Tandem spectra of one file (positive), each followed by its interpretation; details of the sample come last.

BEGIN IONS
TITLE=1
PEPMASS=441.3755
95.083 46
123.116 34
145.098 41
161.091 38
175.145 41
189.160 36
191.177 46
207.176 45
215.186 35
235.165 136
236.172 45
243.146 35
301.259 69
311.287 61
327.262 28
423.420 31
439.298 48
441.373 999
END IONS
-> Ion formula probably C30H49O2+. This scan alone may not settle the call. Observed at 8.1 min.

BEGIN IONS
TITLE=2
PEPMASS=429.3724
137.135 63
165.090 999 C10H13O2+
166.084 60
187.113 43
205.123 55 C13H17O2+
283.271 57
311.293 457 C20H39O2+ (C9H10 lost)
312.299 91
410.395 100
427.339 43
END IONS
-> Ion formula probably C29H49O2+. This scan alone may not settle the call. Observed at 8.1 min.

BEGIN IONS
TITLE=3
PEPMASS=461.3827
107.091 80
125.094 50
133.087 52
163.145 50
165.086 55
179.094 58
187.149 52 C14H19+
240.202 62
283.258 58
311.292 999 C20H39O2+ (C6H14O4 lost)
312.302 205
313.306 70
321.248 57
354.172 60
403.331 63
425.394 102
445.368 122
458.360 52
END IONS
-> Likely formula C26H52O6 ([M+H]+, ion C26H53O6+). Observed at 8.1 min.
Possible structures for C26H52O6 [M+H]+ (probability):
- 2-[2-[2-(2-hydroxyethoxy)ethoxy]ethoxy]ethyl octadecanoate, CCCCCCCCCCCCCCCCCC(=O)OCCOCCOCCOCCO, p=38%
- decyl 4-[2-[2-(2-hexoxyethoxy)ethoxy]ethoxy]butanoate, CCCCCCCCCCOC(=O)CCCOCCOCCOCCOCCCCCC, p=3%
- other, p=59%

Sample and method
Organism: Homo sapiens
Instrument: maXis
Study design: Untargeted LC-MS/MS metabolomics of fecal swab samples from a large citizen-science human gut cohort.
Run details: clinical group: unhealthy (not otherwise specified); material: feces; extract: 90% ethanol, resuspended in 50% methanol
Project: AmericanGut3K dataset
Tags: Fecal
Accession: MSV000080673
